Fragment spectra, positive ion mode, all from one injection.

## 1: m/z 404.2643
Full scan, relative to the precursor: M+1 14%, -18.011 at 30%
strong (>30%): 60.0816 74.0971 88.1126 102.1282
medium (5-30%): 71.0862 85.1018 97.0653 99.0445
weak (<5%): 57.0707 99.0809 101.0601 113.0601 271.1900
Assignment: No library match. Formula: undetermined. Small ions: 102.1282 C6H16N+, 99.0445 C5H7O2+, 97.0653 C6H9O+, 88.1126 C5H14N+, 85.1018 C6H13+, 74.0971 C4H12N+, 71.0862 C5H11+. RT = 4.2 min Energy setting: 30.

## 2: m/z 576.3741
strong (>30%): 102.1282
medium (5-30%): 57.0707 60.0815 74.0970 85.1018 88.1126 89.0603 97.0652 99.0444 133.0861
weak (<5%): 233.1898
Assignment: Tentative composition C29H54NO10+. This spectrum alone may not be enough to confirm it. The spectrum may be mixed. RT = 3.8 min Energy setting: 30.
Fragment ions: 57.0707: C4H9+; 85.1018: C6H13+; 89.0603: C4H9O2+; 97.0652: C6H9O+; 99.0444: C5H7O2+; 133.0861: C6H13O3+

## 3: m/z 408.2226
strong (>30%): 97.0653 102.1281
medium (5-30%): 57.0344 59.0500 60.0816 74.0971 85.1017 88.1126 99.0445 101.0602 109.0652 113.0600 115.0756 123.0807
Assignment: Tentative composition C18H34NO9+. The spectrum may be mixed. RT = 4.2 min Energy setting: 30.
Fragment ions: 57.0344: C3H5O+; 59.0500: C3H7O+; 85.1017: C6H13+; 97.0653: C6H9O+; 99.0445: C5H7O2+; 101.0602: C5H9O2+; 109.0652: C7H9O+; 113.0600: C6H9O2+; 115.0756: C6H11O2+; 123.0807: C8H11O+

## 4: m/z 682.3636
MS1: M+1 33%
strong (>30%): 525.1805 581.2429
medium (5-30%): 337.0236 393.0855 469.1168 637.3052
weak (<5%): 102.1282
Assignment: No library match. Tentative formulas, best first: C44H48N3O4+ (score 0.17, explains 87%). Precursor loses C2H7N to 637.3052. RT = 4.4 min Energy setting: 30.

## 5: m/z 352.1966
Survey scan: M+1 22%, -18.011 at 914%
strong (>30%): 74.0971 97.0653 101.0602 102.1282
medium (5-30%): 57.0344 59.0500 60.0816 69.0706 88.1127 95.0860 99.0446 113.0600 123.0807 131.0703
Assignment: Tentative composition C15H30NO8+. RT = 4.0 min Energy setting: 30.
Fragment ions: 57.0344: C3H5O+; 59.0500: C3H7O+; 69.0706: C5H9+; 95.0860: C7H11+; 97.0653: C6H9O+; 99.0446: C5H7O2+; 101.0602: C5H9O2+; 113.0600: C6H9O2+; 123.0807: C8H11O+; 131.0703: C6H11O3+

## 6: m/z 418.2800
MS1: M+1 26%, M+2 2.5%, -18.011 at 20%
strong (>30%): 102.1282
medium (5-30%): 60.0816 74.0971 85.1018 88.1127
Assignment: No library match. Tentative formulas, best first: C21H40NO7+ (score 0.89, explains 85%). If C21H40NO7+: assigned ions: 102.1282 C6H16N+, 88.1127 C5H14N+, 85.1018 C6H13+, 74.0971 C4H12N+, 60.0816 C3H10N+. RT = 4.3 min Energy setting: 30.

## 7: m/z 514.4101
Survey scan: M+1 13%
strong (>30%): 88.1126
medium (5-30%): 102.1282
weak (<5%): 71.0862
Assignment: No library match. Tentative formulas, best first: C29H56NO6+ (score 0.88, explains 85%). If C29H56NO6+: assigned ions: 102.1282 C6H16N+, 88.1126 C5H14N+, 71.0862 C5H11+. RT = 3.1 min Energy setting: 30.

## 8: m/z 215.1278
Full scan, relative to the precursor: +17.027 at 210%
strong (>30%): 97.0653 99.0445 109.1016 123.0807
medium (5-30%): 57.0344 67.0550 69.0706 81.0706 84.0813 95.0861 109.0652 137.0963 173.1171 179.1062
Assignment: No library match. Formula: undetermined. Precursor loses C6H10O4 to 69.0706. Small ions: 137.0963 C9H13O+, 123.0807 C8H11O+, 109.1016 C8H13+, 109.0652 C7H9O+, 99.0445 C5H7O2+, 97.0653 C6H9O+, 95.0861 C7H11+, 84.0813 C5H10N+, 81.0706 C6H9+, 69.0706 C5H9+, 67.0550 C5H7+. RT = 3.4 min Energy setting: 30.

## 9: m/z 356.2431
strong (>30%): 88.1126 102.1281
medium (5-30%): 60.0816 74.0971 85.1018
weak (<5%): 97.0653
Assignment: Tentative composition C19H34NO5+. The spectrum may be mixed. RT = 3.6 min Energy setting: 30.
Structure candidates for C19H30O5 [M+NH4]+, most likely first: Dodecyl gallate, CCCCCCCCCCCCOC(=O)c1cc(O)c(O)c(O)c1 18%; not listed 82%
Fragment ions: 60.0816: C3H10N+; 74.0971: C4H12N+; 85.1018: C6H13+; 88.1126: C5H14N+; 102.1281: C6H16N+

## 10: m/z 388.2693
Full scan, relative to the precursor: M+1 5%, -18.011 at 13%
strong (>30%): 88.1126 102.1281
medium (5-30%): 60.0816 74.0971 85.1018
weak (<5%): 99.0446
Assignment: Tentative composition C20H38NO6+. RT = 3.9 min Energy setting: 30.
Fragment ions: 85.1018: C6H13+; 99.0446: C5H7O2+

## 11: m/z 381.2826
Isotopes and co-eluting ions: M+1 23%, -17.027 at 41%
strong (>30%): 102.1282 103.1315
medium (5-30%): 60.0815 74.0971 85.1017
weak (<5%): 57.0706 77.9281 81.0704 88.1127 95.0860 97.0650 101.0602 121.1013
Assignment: Composition C22H38NO4+; not identified further. The selected precursor is its M+1 isotope peak. RT = 3.4 min Energy setting: 30.

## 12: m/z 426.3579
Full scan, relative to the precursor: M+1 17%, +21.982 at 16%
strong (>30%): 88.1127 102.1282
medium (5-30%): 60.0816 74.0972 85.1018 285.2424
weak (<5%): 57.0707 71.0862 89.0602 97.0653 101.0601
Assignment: Tentative composition C25H48NO4+. This spectrum alone may not be enough to confirm it. RT = 3.2 min Energy setting: 30.
Fragment ions: 71.0862: C5H11+; 85.1018: C6H13+; 285.2424: C17H33O3+

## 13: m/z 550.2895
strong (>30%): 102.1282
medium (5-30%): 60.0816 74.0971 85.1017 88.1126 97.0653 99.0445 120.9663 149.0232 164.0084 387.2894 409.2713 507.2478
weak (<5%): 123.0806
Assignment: Tentative composition C27H46NNaO7P+. This ion alone may not settle the call. The spectrum may be mixed. RT = 3.7 min Energy setting: 30.
Fragment ions: 60.0816: C3H10N+; 74.0971: C4H12N+; 85.1017: C6H13+; 88.1126: C5H14N+; 97.0653: C6H9O+; 99.0445: C5H7O2+; 102.1282: C6H16N+; 149.0232: C8H5O3+; 164.0084: C2H8NNaO4P+; 387.2894: C25H39O3+; 409.2713: C25H38NaO3+; 507.2478: C25H41NaO7P+ loss of C2H5N

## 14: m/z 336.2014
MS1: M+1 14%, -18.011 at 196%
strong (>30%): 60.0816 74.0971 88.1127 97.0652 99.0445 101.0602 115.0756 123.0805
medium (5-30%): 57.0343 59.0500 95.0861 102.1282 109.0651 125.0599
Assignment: Tentative composition C15H30NO7+. RT = 3.4 min Energy setting: 30.
Fragment ions: 57.0343: C3H5O+; 59.0500: C3H7O+; 95.0861: C7H11+; 97.0652: C6H9O+; 99.0445: C5H7O2+; 101.0602: C5H9O2+; 109.0651: C7H9O+; 115.0756: C6H11O2+; 123.0805: C8H11O+; 125.0599: C7H9O2+

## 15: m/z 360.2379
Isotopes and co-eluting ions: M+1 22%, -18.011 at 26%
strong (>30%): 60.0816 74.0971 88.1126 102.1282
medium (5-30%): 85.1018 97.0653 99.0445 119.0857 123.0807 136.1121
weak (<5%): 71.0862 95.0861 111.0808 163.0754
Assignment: Tentative composition C18H34NO6+. This spectrum alone may not be enough to confirm it. RT = 4.2 min Energy setting: 30.
Fragment ions: 60.0816: C3H10N+; 71.0862: C5H11+; 74.0971: C4H12N+; 85.1018: C6H13+; 88.1126: C5H14N+; 97.0653: C6H9O+; 99.0445: C5H7O2+; 102.1282: C6H16N+; 119.0857: C9H11+; 123.0807: C8H11O+; 136.1121: C9H14N+; 163.0754: C10H11O2+

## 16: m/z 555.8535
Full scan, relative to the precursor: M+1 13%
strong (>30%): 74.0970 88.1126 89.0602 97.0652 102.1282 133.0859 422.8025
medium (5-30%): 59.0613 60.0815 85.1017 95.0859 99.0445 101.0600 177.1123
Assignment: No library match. Formula: undetermined. Small ions: 133.0859 C6H13O3+, 102.1282 C6H16N+, 101.0600 C5H9O2+, 99.0445 C5H7O2+, 97.0652 C6H9O+, 95.0859 C7H11+, 89.0602 C4H9O2+, 88.1126 C5H14N+, 85.1017 C6H13+, 74.0970 C4H12N+, 60.0815 C3H10N+. Commonly read as 133.0859 (polyethylene glycol unit), 89.0602 (polyethylene glycol unit), though other structures fit. RT = 4.0 min Energy setting: 30.

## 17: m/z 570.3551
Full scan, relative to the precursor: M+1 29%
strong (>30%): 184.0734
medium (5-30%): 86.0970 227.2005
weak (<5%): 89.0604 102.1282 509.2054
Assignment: Composition C30H53NO7P+; not identified further. Class: Glycerophospholipids. RT = 3.4 min Energy setting: 30.
Fragment ions: 86.0970: C5H12N+; 184.0734: C5H15NO4P+; 227.2005: C14H27O2+

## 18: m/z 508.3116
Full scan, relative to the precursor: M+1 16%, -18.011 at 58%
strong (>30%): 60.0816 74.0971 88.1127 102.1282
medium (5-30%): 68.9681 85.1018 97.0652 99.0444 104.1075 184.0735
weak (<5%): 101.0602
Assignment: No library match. Tentative formulas, best first: C24H46NO10+ (score 0.74, explains 84%). If C24H46NO10+: fragments: 99.0444 C5H7O2+, 97.0652 C6H9O+, 85.1018 C6H13+. RT = 4.2 min Energy setting: 30.

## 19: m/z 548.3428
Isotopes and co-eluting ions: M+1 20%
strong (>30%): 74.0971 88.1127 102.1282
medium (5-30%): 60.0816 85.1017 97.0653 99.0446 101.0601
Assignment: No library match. Tentative formulas, best first: C27H50NO10+ (score 0.76, explains 87%). If C27H50NO10+: main product ions: 101.0601 C5H9O2+, 99.0446 C5H7O2+, 97.0653 C6H9O+, 85.1017 C6H13+. RT = 4.3 min Energy setting: 30.

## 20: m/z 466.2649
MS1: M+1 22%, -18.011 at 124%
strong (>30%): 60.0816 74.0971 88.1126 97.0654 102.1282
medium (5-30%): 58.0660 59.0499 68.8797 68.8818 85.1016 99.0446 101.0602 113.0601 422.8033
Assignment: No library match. Tentative formulas, best first: C21H40NO10+ (score 0.78, explains 69%). If C21H40NO10+: fragment formulas: 113.0601 C6H9O2+, 101.0602 C5H9O2+, 99.0446 C5H7O2+, 97.0654 C6H9O+, 85.1016 C6H13+, 59.0499 C3H7O+. RT = 3.8 min Energy setting: 30.

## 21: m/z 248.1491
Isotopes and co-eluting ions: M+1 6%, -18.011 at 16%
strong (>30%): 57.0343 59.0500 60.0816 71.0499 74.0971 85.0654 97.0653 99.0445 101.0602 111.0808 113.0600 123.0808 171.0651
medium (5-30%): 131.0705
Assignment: Tentative composition C11H22NO5+. RT = 3.7 min Energy setting: 30.
Fragment ions: 57.0343: C3H5O+; 59.0500: C3H7O+; 71.0499: C4H7O+; 85.0654: C5H9O+; 97.0653: C6H9O+; 99.0445: C5H7O2+; 101.0602: C5H9O2+; 111.0808: C7H11O+; 113.0600: C6H9O2+; 123.0808: C8H11O+; 131.0705: C6H11O3+; 171.0651: C8H11O4+ loss of C3H11NO

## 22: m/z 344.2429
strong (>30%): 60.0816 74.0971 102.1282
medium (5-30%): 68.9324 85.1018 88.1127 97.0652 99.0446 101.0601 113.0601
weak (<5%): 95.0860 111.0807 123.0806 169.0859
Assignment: Tentative composition C18H34NO5+. The spectrum may be mixed. RT = 3.4 min Energy setting: 30.
Fragment ions: 60.0816: C3H10N+; 74.0971: C4H12N+; 85.1018: C6H13+; 88.1127: C5H14N+; 97.0652: C6H9O+; 99.0446: C5H7O2+; 101.0601: C5H9O2+; 102.1282: C6H16N+; 111.0807: C7H11O+; 113.0601: C6H9O2+

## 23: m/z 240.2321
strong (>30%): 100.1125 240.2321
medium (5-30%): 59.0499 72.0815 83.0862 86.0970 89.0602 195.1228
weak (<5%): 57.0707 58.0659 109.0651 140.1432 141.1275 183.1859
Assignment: Tentative composition C15H30NO+. RT = 3.8 min Energy setting: 30.
Fragment ions: 57.0707: C4H9+; 58.0659: C3H8N+; 59.0499: C3H7O+; 72.0815: C4H10N+; 83.0862: C6H11+; 86.0970: C5H12N+; 100.1125: C6H14N+; 109.0651: C7H9O+; 140.1432: C9H18N+; 141.1275: C9H17O+ loss of C6H13N; 240.2321: C15H30NO+ (precursor)

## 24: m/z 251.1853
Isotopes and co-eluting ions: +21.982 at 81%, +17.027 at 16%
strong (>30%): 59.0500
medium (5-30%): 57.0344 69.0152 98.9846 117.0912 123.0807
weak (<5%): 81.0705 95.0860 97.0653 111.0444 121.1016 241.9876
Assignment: [M+H]+ of C12H26O5; a weak lead is Tetrapropylene glycol, CC(O)COC(C)COC(C)COC(C)CO or something close to it. Class: Organooxygen compounds. RT = 3.7 min Energy setting: 30.
Structure candidates for C12H26O5 [M+H]+, most likely first: Tetrapropylene glycol, CC(O)COC(C)COC(C)COC(C)CO 31%; CC(O)COCC(C)OC(C)COCC(C)O 7%; 1-[2-[2-(2-hydroxypropoxy)propoxy]propoxy]propan-2-ol, CC(O)COCC(C)OCC(C)OCC(C)O 6%; 3-[3-[3-(3-hydroxypropoxy)propoxy]propoxy]propan-1-ol, OCCCOCCCOCCCOCCCO 4%; not listed 52%
Fragment ions: 57.0344: C3H5O+; 59.0500: C3H7O+; 81.0705: C6H9+; 117.0912: C6H13O2+; 123.0807: C8H11O+

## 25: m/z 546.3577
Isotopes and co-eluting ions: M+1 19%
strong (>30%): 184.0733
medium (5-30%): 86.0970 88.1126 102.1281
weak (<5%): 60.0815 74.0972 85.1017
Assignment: A weak lead: LPC 20:3 or its isomer PC O-20:3, C28H52NO7P, [M+H]+. RT = 3.8 min Energy setting: 30.
Fragment ions: 60.0815: C3H10N+; 74.0972: C4H12N+; 85.1017: C6H13+; 86.0970: C5H12N+; 88.1126: C5H14N+; 102.1281: C6H16N+; 184.0733: C5H15NO4P+

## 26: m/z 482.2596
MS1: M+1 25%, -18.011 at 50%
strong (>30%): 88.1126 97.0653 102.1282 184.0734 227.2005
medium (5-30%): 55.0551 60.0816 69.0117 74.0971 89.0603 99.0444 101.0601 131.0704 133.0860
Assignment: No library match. Formula: undetermined. Small ions: 133.0860 C6H13O3+, 131.0704 C6H11O3+, 102.1282 C6H16N+, 101.0601 C5H9O2+, 99.0444 C5H7O2+, 97.0653 C6H9O+, 89.0603 C4H9O2+, 88.1126 C5H14N+, 74.0971 C4H12N+. Commonly read as 89.0603 (polyethylene glycol unit), though other structures fit. RT = 3.7 min Energy setting: 30.

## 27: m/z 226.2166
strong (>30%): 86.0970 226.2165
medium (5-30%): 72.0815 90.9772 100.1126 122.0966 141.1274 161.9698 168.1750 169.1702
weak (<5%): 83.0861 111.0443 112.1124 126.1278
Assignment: Ion C14H28NO+, likely [M+H]+ of C14H27NO; structure open. RT = 4.4 min Energy setting: 30.
Fragment ions: 72.0815: C4H10N+; 83.0861: C6H11+; 86.0970: C5H12N+; 100.1126: C6H14N+; 112.1124: C7H14N+; 122.0966: C8H12N+; 126.1278: C8H16N+; 141.1274: C9H17O+ loss of C5H11N; 168.1750: C11H22N+ loss of C3H6O; 226.2165: C14H28NO+ (precursor)

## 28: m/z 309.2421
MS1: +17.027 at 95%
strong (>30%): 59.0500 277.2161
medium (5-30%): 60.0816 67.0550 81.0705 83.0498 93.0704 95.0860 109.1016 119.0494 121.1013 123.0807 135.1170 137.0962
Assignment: Tentative composition C19H33O3+. RT = 3.6 min Energy setting: 30.
Fragment ions: 59.0500: C3H7O+; 67.0550: C5H7+; 81.0705: C6H9+; 83.0498: C5H7O+; 93.0704: C7H9+; 95.0860: C7H11+; 109.1016: C8H13+; 119.0494: C8H7O+; 121.1013: C9H13+; 123.0807: C8H11O+; 135.1170: C10H15+; 137.0962: C9H13O+; 277.2161: C18H29O2+ loss of CH4O

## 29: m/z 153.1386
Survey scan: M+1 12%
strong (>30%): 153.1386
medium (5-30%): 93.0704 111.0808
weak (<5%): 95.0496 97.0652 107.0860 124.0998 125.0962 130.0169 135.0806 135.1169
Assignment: Tentative composition C9H17N2+. RT = 3.3 min Energy setting: 30.

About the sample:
Sample origin: Homo sapiens
Acquired on: Thermo Q Exactive Orbitrap
Material: pancreatic cancer cells
Extract: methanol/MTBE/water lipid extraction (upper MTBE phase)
Strain: MiaPaCa-2
Run details: chromatography: Reversed phase; Cadenza CD-C18 HPLC column (3.0 μm) 2.0 mm i.d. x 150 mm length (Imtakt, CD025)
Title: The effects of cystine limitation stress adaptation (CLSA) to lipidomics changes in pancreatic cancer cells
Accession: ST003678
